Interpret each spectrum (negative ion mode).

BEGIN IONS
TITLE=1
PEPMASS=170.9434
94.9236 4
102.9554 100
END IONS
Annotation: Reads as inorganic or metal-containing ion. Eluted at 0.9 min. Energy setting: 21.5.

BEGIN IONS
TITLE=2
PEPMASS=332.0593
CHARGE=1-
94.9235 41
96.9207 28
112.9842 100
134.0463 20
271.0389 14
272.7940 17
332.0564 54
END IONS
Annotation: Reads as inorganic or metal-containing ion. Eluted at 0.9 min. Energy setting: 21.5.

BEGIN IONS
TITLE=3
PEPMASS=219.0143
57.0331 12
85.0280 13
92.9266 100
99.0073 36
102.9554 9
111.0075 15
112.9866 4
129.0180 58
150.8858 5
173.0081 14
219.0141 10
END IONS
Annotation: Tentative composition C7H7O8-. This ion alone may not settle the call. Eluted at 0.9 min. Energy setting: 21.5.

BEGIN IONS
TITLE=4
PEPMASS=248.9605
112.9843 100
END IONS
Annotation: Reads as inorganic or metal-containing ion. Eluted at 0.9 min. Energy setting: 21.5.

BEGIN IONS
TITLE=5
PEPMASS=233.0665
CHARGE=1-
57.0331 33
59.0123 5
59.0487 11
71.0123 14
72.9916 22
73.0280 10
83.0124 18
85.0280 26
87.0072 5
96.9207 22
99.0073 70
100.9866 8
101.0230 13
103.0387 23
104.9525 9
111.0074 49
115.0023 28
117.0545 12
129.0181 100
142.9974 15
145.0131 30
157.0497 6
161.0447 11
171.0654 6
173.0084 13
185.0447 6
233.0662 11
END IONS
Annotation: Main product ions: 185.0447 C8H9O5-, 173.0084 C6H5O6-, 171.0654 C8H11O4-, 161.0447 C6H9O5-, 157.0497 C7H9O4-. Likely formula C9H14O7 ([M-H]-, ion C9H13O7-). Eluted at 0.9 min. Energy setting: 21.5.

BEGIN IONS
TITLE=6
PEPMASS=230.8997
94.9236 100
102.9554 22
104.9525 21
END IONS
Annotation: Reads as inorganic or metal-containing ion. Eluted at 0.9 min. Energy setting: 21.5.

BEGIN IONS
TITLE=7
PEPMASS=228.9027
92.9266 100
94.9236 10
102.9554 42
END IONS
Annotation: Reads as inorganic or metal-containing ion. Eluted at 0.9 min. Energy setting: 21.5.

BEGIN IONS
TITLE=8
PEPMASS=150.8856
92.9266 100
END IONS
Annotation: Reads as inorganic or metal-containing ion. This scan alone may not settle the call. Eluted at 0.9 min. Energy setting: 21.5.

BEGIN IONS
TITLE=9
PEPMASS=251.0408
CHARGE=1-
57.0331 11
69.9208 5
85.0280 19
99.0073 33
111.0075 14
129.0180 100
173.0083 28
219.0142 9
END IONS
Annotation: Fragment formulas: 219.0142 C7H7O8-, 173.0083 C6H5O6-. Ion formula C8H11O9-; adduct and structure open. Eluted at 0.9 min. Energy setting: 21.5.

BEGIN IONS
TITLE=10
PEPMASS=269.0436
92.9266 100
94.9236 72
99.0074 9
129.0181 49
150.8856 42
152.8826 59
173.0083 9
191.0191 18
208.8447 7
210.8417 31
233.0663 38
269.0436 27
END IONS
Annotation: Tentative composition C9H14ClO7-. This ion alone may not settle the call. Some main peaks are unassigned, so the spectrum may be mixed. Eluted at 0.9 min. Energy setting: 21.5.

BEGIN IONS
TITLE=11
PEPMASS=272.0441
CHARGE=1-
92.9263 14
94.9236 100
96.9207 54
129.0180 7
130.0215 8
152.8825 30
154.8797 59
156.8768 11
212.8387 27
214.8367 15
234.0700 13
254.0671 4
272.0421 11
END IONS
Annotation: Reads as inorganic or metal-containing ion. Eluted at 0.9 min. Energy setting: 21.5.

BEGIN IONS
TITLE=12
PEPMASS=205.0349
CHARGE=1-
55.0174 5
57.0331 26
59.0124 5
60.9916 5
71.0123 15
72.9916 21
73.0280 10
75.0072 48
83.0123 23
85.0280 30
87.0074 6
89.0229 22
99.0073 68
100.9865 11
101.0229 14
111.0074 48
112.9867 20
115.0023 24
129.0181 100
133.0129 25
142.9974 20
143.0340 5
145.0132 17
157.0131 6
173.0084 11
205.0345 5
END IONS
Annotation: Tentative composition C7H9O7-. This ion alone may not settle the call. Eluted at 0.9 min. Energy setting: 21.5.

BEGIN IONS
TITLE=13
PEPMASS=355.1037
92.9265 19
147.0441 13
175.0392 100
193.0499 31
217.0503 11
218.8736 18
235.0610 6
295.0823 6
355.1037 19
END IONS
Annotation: Fragments: 235.0610 C12H11O5-, 217.0503 C12H9O4-, 193.0499 C10H9O4-, 175.0392 C10H7O3-. Tentatively Feruloyl Hexoside, COc1cc(C=CC(=O)OC2OC(CO)C(O)C(O)C2O)ccc1O or a related isomer (C16H20O9, [M-H]-). Eluted at 0.9 min. Energy setting: 21.5.

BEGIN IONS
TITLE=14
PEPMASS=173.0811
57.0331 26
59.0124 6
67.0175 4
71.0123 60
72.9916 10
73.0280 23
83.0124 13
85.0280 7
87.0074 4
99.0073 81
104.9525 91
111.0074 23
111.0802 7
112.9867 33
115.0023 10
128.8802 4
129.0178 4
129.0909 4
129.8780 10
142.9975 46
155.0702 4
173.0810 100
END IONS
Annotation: Reads as inorganic or metal-containing ion. This scan alone may not settle the call. The spectrum may be mixed. Eluted at 0.9 min. Energy setting: 21.5.

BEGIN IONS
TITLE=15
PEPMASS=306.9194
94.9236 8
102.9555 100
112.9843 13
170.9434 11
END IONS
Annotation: Reads as inorganic or metal-containing ion. Eluted at 0.9 min. Energy setting: 21.5.

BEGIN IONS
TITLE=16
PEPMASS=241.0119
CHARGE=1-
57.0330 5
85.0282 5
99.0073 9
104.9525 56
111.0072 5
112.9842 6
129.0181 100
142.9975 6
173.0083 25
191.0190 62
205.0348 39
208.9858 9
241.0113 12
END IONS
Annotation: Tentative composition C7H10ClO7-. This ion alone may not settle the call. Eluted at 0.9 min. Energy setting: 21.5.

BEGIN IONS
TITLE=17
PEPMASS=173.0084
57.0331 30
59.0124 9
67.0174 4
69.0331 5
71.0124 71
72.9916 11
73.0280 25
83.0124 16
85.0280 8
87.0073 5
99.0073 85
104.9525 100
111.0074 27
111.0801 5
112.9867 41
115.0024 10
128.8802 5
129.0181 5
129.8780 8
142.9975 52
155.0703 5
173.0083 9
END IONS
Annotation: Mass differences fit CH2O to 142.9975, C2H4O2 to 112.9867, C2H2O3 to 99.0073. The spectrum may be mixed. Eluted at 0.9 min. Energy setting: 21.5.

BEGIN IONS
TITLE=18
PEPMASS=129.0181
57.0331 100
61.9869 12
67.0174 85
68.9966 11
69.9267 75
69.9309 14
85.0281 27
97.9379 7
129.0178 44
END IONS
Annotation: No annotation. The spectrum may be mixed. Eluted at 0.9 min. Energy setting: 21.5.

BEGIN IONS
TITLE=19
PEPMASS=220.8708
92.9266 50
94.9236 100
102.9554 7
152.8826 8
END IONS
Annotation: Reads as inorganic or metal-containing ion. Eluted at 0.9 min. Energy setting: 21.5.

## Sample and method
Organism: Solanum lycopersicum
MS platform: Thermo Q Exactive Plus Orbitrap
Study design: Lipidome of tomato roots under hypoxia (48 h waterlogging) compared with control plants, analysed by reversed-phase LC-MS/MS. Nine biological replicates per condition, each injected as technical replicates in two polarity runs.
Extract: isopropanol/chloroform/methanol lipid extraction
Method: C30 reversed phase, negative mode
Strain: Moneymaker
Treatment: hypoxia (48 h waterlogging)
Material: roots
Dataset: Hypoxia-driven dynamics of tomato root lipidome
